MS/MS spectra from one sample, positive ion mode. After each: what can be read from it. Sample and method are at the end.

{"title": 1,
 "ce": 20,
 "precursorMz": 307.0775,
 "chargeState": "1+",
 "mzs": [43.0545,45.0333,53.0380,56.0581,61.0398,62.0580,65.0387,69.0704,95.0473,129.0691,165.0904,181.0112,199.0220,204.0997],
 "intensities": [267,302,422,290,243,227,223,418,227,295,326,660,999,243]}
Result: By mass alone: 129.0691 C10H9+, 65.0387 C5H5+, 53.0380 C4H5+, 45.0333 C2H5O+, 43.0545 C3H7+. tR 7.6 min.

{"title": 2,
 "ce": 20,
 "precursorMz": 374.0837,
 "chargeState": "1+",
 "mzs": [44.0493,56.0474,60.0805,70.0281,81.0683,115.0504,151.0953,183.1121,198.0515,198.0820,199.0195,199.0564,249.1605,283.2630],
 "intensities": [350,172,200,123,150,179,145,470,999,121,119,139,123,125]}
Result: C16H17NNaO8+; most likely C16H17NO8 as [M+Na]+. No structure assigned. This ion alone may not settle the call. tR 7.8 min.
Fragment ions: 198.0515 = C10H9NNaO2+ (C6H8O6 lost); 70.0281 = C3H4NO+; 60.0805 = C3H10N+; 44.0493 = C2H6N+

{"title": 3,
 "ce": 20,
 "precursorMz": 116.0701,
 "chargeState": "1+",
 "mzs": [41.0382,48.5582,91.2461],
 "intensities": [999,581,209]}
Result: Tentative composition C5H10NO2+. A better scan would help confirm this. tR 7.9 min.
Fragment ions: 41.0382 = C3H5+ (C2H5NO2 lost)

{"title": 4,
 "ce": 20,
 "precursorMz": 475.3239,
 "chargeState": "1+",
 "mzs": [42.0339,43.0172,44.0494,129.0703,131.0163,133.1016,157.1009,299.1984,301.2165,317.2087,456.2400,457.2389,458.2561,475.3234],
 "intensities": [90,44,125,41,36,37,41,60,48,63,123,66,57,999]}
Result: By mass alone: 157.1009 C12H13+, 44.0494 C2H6N+, 43.0172 C2H3O+, 42.0339 C2H4N+. tR 7.7 min.

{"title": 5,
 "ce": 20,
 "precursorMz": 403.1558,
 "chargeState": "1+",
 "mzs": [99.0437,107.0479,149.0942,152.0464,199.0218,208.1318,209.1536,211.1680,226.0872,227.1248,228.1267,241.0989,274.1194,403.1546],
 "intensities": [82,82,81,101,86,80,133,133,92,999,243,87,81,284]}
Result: Tentative composition C16H28NaO10+. tR 7.7 min.
Fragment ions: 403.1546 = C16H28NaO10+ (precursor); 227.1248 = C10H20NaO4+ (C6H8O6 lost); 211.1680 = C13H23O2+ (C3H5NaO8 lost); 209.1536 = C13H21O2+ (C3H7NaO8 lost); 152.0464 = C8H8O3+•; 107.0479 = C7H7O+; 99.0437 = C5H7O2+

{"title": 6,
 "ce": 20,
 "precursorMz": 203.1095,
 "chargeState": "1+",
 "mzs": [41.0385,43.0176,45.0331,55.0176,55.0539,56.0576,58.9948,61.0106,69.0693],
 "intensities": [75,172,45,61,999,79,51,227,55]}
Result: Tentative composition C10H19O2S+. The call may need more than this one scan. tR 7.7 min.
Fragment ions: 69.0693 = C5H9+ (C5H10O2S lost); 61.0106 = C2H5S+ (C8H14O2 lost); 58.9948 = C2H3S+ (C8H16O2 lost); 55.0539 = C4H7+ (C6H12O2S lost); 55.0176 = C3H3O+ (C7H16OS lost); 45.0331 = C2H5O+ (C8H14OS lost); 43.0176 = C2H3O+ (C8H16OS lost); 41.0385 = C3H5+ (C7H14O2S lost)

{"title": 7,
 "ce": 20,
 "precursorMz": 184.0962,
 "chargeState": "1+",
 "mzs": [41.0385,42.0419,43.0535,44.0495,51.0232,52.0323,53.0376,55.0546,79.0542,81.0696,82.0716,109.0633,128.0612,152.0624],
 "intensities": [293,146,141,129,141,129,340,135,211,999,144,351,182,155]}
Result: Tentative composition C9H14NO3+. tR 7.7 min.
Fragment ions: 81.0696 = C6H9+ (C3H5NO3 lost); 79.0542 = C6H7+ (C3H7NO3 lost); 55.0546 = C4H7+ (C5H7NO3 lost); 53.0376 = C4H5+ (C5H9NO3 lost); 51.0232 = C4H3+ (C5H11NO3 lost); 44.0495 = C2H6N+ (C7H8O3 lost); 43.0535 = C3H7+ (C6H7NO3 lost); 41.0385 = C3H5+ (C6H9NO3 lost)

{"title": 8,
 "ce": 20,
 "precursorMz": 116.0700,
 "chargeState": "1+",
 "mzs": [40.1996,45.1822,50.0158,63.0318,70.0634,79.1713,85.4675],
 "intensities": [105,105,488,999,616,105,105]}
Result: C5H10NO2+; most likely C5H9NO2 as [M+H]+. No structure assigned. Likely class: Carboxylic acids and derivatives. A better scan would help confirm this. tR 7.9 min.
Chance of each structure for C5H9NO2 [M+H]+: Proline, O=C(O)C1CCCN1 30%; none of these 70%
Fragment ions: 50.0158 = C4H2+•

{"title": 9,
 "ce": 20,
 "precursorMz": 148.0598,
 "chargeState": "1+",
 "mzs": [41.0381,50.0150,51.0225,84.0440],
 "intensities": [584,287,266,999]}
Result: [M+H]+ of C5H9NO4; a weak lead is glutamic acid, NC(CCC(=O)O)C(=O)O or something close to it. Likely class: Carboxylic acids and derivatives. tR 7.7 min.
Chance of each structure for C5H9NO4 [M+H]+: glutamic acid, NC(CCC(=O)O)C(=O)O 32%; none of these 68%
Fragment ions: 84.0440 = C4H6NO+ (CH2O2 + H2O lost); 51.0225 = C4H3+ (CH7NO4 lost); 50.0150 = C4H2+•; 41.0381 = C3H5+ (C2H5NO4 lost)

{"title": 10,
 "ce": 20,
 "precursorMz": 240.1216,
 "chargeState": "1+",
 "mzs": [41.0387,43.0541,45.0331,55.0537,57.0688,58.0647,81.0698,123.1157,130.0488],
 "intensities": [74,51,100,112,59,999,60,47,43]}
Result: Tentative composition C12H18NO4+. A better scan would help confirm this. tR 7.8 min.
Fragment ions: 130.0488 = C5H8NO3+ (C7H10O lost); 123.1157 = C9H15+ (C3H3NO4 lost); 81.0698 = C6H9+ (C6H9NO4 lost); 58.0647 = C3H8N+ (C9H10O4 lost); 57.0688 = C4H9+ (C8H9NO4 lost); 55.0537 = C4H7+ (C8H11NO4 lost); 45.0331 = C2H5O+ (C10H13NO3 lost); 43.0541 = C3H7+ (C9H11NO4 lost); 41.0387 = C3H5+ (C9H13NO4 lost)

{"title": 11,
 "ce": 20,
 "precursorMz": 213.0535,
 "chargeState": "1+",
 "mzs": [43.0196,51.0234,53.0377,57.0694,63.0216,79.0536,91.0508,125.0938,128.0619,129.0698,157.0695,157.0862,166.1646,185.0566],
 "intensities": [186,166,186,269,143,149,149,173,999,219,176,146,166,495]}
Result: Tentative composition C13H9O3+. tR 7.6 min.

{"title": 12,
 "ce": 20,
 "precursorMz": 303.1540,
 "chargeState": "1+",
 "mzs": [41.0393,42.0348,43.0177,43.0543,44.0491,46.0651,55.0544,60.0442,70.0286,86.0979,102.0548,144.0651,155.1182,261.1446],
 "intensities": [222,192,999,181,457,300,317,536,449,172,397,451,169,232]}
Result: Losses from the precursor: C2H2O to 261.1446. By mass alone: 144.0651 C6H10NO3+, 102.0548 C4H8NO2+, 70.0286 C3H4NO+, 60.0442 C2H6NO+, 55.0544 C4H7+, 46.0651 C2H8N+, 44.0491 C2H6N+, 43.0543 C3H7+, 43.0177 C2H3O+. tR 7.7 min.

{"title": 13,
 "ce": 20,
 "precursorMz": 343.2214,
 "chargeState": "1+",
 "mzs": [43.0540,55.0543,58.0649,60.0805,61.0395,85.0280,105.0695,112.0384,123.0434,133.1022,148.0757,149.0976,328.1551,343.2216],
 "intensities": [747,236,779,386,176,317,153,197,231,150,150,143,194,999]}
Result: Ranked ion formulas (unconfirmed): C17H31N2O5+ (71% of fragment height). If C17H31N2O5+: peaks explained: 148.0757 C9H10NO+, 123.0434 C7H7O2+, 112.0384 C5H6NO2+, 105.0695 C8H9+, 85.0280 C4H5O2+, 60.0805 C3H10N+, 58.0649 C3H8N+, 55.0543 C4H7+, 43.0540 C3H7+. tR 7.8 min.

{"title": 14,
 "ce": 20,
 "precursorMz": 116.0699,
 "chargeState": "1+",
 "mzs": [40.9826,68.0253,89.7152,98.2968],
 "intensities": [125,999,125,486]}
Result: The ion is C5H10NO2+. A better scan would help confirm this. tR 7.8 min.

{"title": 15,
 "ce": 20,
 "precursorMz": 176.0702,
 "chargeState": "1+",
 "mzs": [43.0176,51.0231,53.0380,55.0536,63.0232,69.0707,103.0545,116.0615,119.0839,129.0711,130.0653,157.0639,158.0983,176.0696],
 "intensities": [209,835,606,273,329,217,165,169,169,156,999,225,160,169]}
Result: Tentative composition C10H10NO2+. tR 7.7 min.
Fragment ions: 176.0696 = C10H10NO2+ (precursor); 130.0653 = C9H8N+ (CH2O2 lost); 116.0615 = C9H8+•; 103.0545 = C8H7+ (C2H3NO2 lost); 63.0232 = C5H3+ (C5H7NO2 lost); 55.0536 = C4H7+ (C6H3NO2 lost); 53.0380 = C4H5+ (C6H5NO2 lost); 51.0231 = C4H3+ (C6H7NO2 lost); 43.0176 = C2H3O+ (C8H7NO lost)

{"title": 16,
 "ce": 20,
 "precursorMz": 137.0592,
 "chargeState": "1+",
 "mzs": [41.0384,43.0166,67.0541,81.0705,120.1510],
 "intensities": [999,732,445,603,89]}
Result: Tentative composition C8H9O2+. tR 7.8 min.
Chance of each structure for C8H8O2 [M+H]+: 2,3,5,6-tetrahydropentalene-1,4-dione, O=C1CCC2=C1CCC2=O 5%; 5,6-dihydro-4H-cyclopenta[b]furan-4-carbaldehyde, O=CC1CCc2occc21 5%; none of these 90%
Fragment ions: 81.0705 = C6H9+ (C2O2 lost); 67.0541 = C5H7+ (C3H2O2 lost); 41.0384 = C3H5+ (C5H4O2 lost)

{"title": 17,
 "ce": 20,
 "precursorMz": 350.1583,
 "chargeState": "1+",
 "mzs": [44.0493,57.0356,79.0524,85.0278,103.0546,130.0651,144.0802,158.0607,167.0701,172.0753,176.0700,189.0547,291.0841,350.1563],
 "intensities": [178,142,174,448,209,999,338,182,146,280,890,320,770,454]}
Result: Tentative composition C18H24NO6+. tR 7.8 min.
Fragment ions: 350.1563 = C18H24NO6+ (precursor); 291.0841 = C15H15O6+ (C3H9N lost); 189.0547 = C11H9O3+ (C7H15NO3 lost); 176.0700 = C10H10NO2+ (C8H14O4 lost); 172.0753 = C11H10NO+ (C7H14O5 lost); 167.0701 = C9H11O3+ (C9H13NO3 lost); 144.0802 = C10H10N+; 130.0651 = C9H8N+; 103.0546 = C8H7+; 85.0278 = C4H5O2+; 44.0493 = C2H6N+

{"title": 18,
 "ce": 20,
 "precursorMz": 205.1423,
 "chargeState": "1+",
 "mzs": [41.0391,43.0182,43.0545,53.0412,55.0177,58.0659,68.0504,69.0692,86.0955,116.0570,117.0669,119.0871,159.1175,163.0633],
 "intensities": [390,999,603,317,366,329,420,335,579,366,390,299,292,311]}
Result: By mass alone: 86.0955 C5H12N+, 69.0692 C5H9+, 43.0545 C3H7+, 43.0182 C2H3O+. tR 7.7 min.

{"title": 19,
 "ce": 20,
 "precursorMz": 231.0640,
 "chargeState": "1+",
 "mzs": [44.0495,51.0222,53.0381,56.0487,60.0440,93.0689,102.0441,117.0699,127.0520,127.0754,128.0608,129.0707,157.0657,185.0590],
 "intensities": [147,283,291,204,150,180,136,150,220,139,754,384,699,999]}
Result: The ion is C13H11O4+. tR 7.7 min.

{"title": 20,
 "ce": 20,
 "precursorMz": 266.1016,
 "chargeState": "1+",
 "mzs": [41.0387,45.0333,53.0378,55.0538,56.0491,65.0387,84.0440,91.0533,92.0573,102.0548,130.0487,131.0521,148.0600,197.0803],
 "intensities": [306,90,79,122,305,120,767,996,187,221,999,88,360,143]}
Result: [M+H]+ of C13H15NO5; a weak lead is N-Phenylacetylglutamic acid, O=C(O)CCC(NC(=O)Cc1ccccc1)C(=O)O or something close to it. Likely class: Carboxylic acids and derivatives. tR 7.6 min.
Chance of each structure for C13H15NO5 [M+H]+: N-Phenylacetylglutamic acid, O=C(O)CCC(NC(=O)Cc1ccccc1)C(=O)O 37%; none of these 63%
Fragment ions: 197.0803 = C10H13O4+ (C3H3NO lost); 148.0600 = C5H10NO4+ (C8H6O lost); 130.0487 = C5H8NO3+ (C8H8O2 lost); 102.0548 = C4H8NO2+ (C9H8O3 lost); 91.0533 = C7H7+ (C6H9NO5 lost); 84.0440 = C4H6NO+ (C9H10O4 lost); 65.0387 = C5H5+; 56.0491 = C3H6N+; 55.0538 = C4H7+; 53.0378 = C4H5+; 45.0333 = C2H5O+; 41.0387 = C3H5+

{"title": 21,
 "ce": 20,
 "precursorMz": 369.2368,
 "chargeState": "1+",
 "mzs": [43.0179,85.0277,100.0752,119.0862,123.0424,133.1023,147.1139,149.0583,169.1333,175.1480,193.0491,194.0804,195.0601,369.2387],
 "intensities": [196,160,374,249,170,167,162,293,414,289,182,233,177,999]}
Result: Tentative composition C19H33N2O5+. A better scan would help confirm this. tR 7.6 min.
Fragment ions: 369.2387 = C19H33N2O5+ (precursor); 194.0804 = C10H12NO3+ (C9H21NO2 lost); 193.0491 = C10H9O4+ (C9H24N2O lost); 175.1480 = C13H19+ (C6H14N2O5 lost); 169.1333 = C9H17N2O+; 149.0583 = C9H9O2+; 100.0752 = C5H10NO+; 85.0277 = C4H5O2+; 43.0179 = C2H3O+

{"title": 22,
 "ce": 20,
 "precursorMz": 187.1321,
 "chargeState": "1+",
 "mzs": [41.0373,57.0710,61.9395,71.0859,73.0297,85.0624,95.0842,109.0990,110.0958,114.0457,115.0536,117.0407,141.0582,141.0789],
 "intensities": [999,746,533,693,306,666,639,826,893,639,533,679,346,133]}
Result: Tentative composition C10H19O3+. A better scan would help confirm this. Some main peaks are unassigned, so the spectrum may be mixed. tR 7.7 min.

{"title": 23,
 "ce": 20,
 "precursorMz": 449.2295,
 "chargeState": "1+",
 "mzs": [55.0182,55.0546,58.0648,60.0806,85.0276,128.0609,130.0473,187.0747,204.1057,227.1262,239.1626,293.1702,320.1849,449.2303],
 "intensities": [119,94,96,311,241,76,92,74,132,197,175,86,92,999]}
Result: By mass alone: 85.0276 C4H5O2+, 60.0806 C3H10N+, 58.0648 C3H8N+, 55.0546 C4H7+, 55.0182 C3H3O+. tR 7.8 min.

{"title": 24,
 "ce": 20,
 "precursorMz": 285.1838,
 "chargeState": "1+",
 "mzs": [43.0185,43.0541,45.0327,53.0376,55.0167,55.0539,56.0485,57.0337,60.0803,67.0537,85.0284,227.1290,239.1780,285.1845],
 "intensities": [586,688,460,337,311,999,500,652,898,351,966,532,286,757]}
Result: Losses from the precursor: CH2O2 to 239.1780. By mass alone: 85.0284 C4H5O2+, 67.0537 C5H7+, 60.0803 C3H10N+, 57.0337 C3H5O+, 55.0539 C4H7+, 43.0541 C3H7+. tR 7.7 min.

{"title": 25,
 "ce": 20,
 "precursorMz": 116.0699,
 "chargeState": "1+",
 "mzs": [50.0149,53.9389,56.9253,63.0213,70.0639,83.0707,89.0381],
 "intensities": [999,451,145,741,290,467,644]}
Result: Tentative composition C5H10NO2+. Some main peaks are unassigned, so the spectrum may be mixed. tR 7.8 min.

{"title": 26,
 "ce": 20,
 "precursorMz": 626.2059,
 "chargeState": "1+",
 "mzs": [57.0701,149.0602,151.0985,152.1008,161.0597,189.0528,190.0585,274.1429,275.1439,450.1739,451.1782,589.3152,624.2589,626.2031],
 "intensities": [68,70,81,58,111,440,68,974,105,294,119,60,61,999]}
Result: Tentative composition C28H36NO15+. Likely class: Amaryllidaceae alkaloids. tR 7.9 min.
Fragment ions: 626.2031 = C28H36NO15+ (precursor); 450.1739 = C22H28NO9+ (C6H8O6 lost); 274.1429 = C16H20NO3+; 161.0597 = C10H9O2+; 57.0701 = C4H9+

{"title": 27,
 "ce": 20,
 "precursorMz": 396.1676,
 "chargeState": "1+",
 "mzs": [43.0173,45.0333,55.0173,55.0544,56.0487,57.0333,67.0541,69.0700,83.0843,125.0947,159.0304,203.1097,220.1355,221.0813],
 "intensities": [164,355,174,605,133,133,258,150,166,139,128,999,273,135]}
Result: Losses from the precursor: C6H8O6 to 220.1355. By mass alone: 69.0700 C5H9+, 67.0541 C5H7+, 57.0333 C3H5O+, 56.0487 C3H6N+, 55.0544 C4H7+, 55.0173 C3H3O+, 45.0333 C2H5O+, 43.0173 C2H3O+. tR 7.5 min.

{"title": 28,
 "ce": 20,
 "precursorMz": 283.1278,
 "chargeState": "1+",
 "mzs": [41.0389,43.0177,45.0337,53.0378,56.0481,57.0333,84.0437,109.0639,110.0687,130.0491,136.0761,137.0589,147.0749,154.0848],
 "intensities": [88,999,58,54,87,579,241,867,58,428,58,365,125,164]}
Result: Tentative composition C13H19N2O5+. tR 7.8 min.
Fragment ions: 154.0848 = C8H12NO2+ (C5H7NO3 lost); 147.0749 = C5H11N2O3+ (C8H8O2 lost); 137.0589 = C8H9O2+ (C5H10N2O3 lost); 136.0761 = C8H10NO+ (C5H9NO4 lost); 130.0491 = C5H8NO3+ (C8H11NO2 lost); 109.0639 = C7H9O+ (C6H10N2O4 lost); 84.0437 = C4H6NO+ (C9H13NO4 lost); 57.0333 = C3H5O+; 53.0378 = C4H5+; 45.0337 = C2H5O+; 43.0177 = C2H3O+; 41.0389 = C3H5+

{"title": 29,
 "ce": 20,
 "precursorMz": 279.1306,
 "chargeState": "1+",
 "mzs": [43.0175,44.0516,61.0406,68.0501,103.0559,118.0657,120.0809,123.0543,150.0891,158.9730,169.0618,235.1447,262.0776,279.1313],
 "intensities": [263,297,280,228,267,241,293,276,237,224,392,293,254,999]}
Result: The ion is C12H20N2NaO4+. This ion alone may not settle the call. tR 7.8 min.

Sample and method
Sample origin: Homo sapiens
Instrument: Bruker TIMS tof MS
Sample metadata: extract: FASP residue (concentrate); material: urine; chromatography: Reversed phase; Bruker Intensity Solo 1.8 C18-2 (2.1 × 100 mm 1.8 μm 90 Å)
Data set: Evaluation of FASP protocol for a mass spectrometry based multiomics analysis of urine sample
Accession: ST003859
